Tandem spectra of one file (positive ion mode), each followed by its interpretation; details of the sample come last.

add_spectrum(title="S1", parent_mz=322.2115, ions={72.0811: (11, "C4H10N+"), 73.0288: (12, "C3H5O2+"), 79.0215: 100, 84.9600: 9, 88.9526: 7, 92.0259: 7, 112.1124: (6, "C7H14N+"), 145.0276: (23, "C9H5O2+"), 177.0542: (90, "C10H9O3+"), 180.9840: 11, 184.9760: 8, 229.0018: 15, 234.1119: (18, "C13H16NO3+ (loss of C4H12N2)"), 237.0274: 8, 248.1271: 11, 292.0529: 9, 305.1848: 11, 322.2118: (63, "C17H28N3O3+ precursor")})
Call: C17H28N3O3+; most likely C17H27N3O3 as [M+H]+. No structure assigned.
Possible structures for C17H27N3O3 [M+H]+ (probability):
0.30 COc1cc(C=CC(=O)NCCCCNCCCN)ccc1O
0.05 COc1cc(C=CC(=O)NCCCNCCCCN)ccc1O (in silico)
0.65 not listed

add_spectrum(title="S2", parent_mz=408.1863, ions={92.0285: 23, 137.0599: (100, "C8H9O2+"), 211.0962: (32, "C11H15O4+")})
Call: Best ion formula, uncertain: C17H30NO10+.

add_spectrum(title="S3", parent_mz=413.1427, ions={79.0218: 21, 113.0600: (23, "C6H9O2+"), 155.0705: (38, "C8H11O3+"), 413.1418: (100, "C17H26NaO10+ precursor")})
Call: Best ion formula, uncertain: C17H26NaO10+. This ion alone may not settle the call.
